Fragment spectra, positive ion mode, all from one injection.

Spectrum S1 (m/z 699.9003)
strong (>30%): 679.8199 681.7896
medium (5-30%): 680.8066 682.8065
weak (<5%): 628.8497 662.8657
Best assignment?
Likely inorganic or metal-containing ion. Confidence 0.65. Elutes at 4.9 min.

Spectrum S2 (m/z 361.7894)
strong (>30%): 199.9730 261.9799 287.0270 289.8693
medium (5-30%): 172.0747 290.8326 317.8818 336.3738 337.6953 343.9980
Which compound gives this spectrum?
Likely inorganic or metal-containing ion. Confidence 0.65. Elutes at 18.5 min.

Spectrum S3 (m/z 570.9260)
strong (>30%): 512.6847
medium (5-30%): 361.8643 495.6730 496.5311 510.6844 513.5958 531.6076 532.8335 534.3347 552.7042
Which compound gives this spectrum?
Likely inorganic or metal-containing ion. Confidence 0.65. Elutes at 18.7 min.

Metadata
Source: Fungi
Instrument: amaZon X
Preparation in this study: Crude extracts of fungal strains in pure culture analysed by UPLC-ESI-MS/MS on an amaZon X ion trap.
This injection: material: crude extract of pure fungal culture; setting: root endosphere isolate; method: UPLC-ESI-MS/MS, amaZon X
Data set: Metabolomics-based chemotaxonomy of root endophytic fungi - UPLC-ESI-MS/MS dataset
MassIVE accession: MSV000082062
